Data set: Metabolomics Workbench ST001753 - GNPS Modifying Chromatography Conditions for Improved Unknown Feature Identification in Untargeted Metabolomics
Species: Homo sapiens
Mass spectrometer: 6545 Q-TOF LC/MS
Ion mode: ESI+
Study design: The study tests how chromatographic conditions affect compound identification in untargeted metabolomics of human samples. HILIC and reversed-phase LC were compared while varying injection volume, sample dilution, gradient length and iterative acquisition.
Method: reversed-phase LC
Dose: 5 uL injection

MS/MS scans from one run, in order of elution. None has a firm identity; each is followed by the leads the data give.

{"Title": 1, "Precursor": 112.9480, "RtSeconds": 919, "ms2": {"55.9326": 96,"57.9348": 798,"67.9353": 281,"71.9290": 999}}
Reads as inorganic or metal-containing ion.

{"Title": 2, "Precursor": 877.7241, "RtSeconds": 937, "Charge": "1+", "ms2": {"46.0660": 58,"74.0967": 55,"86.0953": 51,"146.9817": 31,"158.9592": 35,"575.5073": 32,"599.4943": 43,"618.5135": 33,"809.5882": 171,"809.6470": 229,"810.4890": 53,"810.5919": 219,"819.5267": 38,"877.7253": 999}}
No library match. Formula: undetermined. Small ions: 86.0953 C5H12N+, 74.0967 C4H12N+, 46.0660 C2H8N+.

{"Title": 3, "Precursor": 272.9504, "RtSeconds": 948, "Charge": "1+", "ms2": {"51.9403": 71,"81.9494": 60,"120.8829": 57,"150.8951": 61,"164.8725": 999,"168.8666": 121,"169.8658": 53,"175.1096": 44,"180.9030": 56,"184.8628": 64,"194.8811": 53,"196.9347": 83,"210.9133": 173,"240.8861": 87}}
Reads as inorganic or metal-containing ion.

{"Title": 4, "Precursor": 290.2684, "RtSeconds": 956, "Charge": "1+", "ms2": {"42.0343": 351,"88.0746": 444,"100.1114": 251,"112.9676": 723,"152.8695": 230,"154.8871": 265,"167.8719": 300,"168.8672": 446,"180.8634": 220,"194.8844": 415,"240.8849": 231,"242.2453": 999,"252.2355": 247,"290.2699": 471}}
Best ion formula, uncertain: C16H36NO3+. Much of the strong signal is not assigned to this ion.

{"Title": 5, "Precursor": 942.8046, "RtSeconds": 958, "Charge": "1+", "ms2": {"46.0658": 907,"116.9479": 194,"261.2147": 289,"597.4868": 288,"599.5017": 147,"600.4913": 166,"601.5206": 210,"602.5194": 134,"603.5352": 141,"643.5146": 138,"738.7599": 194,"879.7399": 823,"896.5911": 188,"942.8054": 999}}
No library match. Formula: undetermined. Small ions: 46.0658 C2H8N+.

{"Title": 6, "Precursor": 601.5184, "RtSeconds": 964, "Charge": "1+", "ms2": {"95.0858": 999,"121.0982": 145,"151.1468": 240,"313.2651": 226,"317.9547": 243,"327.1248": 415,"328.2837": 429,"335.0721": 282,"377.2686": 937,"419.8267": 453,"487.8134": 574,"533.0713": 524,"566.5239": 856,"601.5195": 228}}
Best ion formula, uncertain: C39H69O4+.

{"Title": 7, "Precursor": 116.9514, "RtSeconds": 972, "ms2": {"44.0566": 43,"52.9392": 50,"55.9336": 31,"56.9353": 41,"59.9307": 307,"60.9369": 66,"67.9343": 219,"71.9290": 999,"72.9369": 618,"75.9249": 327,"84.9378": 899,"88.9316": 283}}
Reads as inorganic or metal-containing ion.

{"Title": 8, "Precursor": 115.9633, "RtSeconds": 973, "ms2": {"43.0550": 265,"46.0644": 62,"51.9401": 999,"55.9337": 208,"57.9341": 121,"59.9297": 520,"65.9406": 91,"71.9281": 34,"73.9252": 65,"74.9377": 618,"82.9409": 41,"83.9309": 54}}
Reads as inorganic or metal-containing ion.

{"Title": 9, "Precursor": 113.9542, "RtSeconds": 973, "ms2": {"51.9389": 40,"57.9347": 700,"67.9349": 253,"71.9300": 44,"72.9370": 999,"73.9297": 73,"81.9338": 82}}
Reads as inorganic or metal-containing ion.

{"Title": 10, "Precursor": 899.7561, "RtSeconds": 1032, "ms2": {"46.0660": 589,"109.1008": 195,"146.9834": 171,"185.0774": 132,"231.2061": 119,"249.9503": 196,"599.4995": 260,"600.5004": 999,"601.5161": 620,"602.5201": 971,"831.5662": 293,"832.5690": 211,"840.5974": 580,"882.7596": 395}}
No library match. Formula: undetermined. Small ions: 109.1008 C8H13+, 46.0660 C2H8N+.

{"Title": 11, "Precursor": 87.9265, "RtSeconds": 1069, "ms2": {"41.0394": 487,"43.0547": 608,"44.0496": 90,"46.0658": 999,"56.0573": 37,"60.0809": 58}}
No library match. Formula: undetermined.

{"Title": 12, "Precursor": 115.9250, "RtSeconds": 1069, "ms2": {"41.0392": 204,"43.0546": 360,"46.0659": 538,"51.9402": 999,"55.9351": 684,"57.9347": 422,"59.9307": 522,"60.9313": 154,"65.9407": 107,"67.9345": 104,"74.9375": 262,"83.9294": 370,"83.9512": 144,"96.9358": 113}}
Reads as inorganic or metal-containing ion.

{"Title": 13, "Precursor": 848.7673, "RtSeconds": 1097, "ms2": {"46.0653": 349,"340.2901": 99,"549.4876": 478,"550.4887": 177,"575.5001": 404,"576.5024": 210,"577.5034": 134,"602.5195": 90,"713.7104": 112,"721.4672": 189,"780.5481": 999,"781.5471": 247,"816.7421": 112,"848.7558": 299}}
Ion formula C53H102NO6+; adduct and structure open.

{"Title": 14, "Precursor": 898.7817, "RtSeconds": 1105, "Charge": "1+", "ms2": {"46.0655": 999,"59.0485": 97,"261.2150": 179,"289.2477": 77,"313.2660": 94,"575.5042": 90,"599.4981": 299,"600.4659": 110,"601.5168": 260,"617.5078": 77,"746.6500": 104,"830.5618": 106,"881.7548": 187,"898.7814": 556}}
Best ion formula, uncertain: C57H104NO6+.
Annotated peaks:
59.0485 C3H7O+
575.5042 C37H67O4+
599.4981 C39H67O4+
600.4659 C37H62NO5+
601.5168 C39H69O4+
881.7548 C57H101O6+ loss of NH3
898.7814 precursor

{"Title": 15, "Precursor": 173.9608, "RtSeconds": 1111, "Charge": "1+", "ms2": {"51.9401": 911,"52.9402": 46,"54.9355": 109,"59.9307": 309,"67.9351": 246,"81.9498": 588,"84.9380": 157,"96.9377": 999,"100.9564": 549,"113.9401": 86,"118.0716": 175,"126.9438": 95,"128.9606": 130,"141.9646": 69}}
Reads as inorganic or metal-containing ion. This scan alone may not settle the call.

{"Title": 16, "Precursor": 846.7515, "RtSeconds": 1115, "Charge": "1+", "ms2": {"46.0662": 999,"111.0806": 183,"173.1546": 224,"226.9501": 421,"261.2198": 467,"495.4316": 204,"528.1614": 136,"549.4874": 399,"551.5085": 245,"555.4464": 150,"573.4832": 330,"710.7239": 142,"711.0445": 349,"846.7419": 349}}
Best ion formula, uncertain: C53H100NO6+.
Annotated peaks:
111.0806 C7H11O+
173.1546 C10H21O2+
261.2198 C18H29O+
549.4874 C35H65O4+
573.4832 C37H65O4+
710.7239 C50H94O+•

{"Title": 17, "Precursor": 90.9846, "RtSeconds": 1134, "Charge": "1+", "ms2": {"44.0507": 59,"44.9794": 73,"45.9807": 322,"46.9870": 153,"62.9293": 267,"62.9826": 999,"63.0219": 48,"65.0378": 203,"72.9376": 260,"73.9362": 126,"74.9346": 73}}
Reads as inorganic or metal-containing ion.
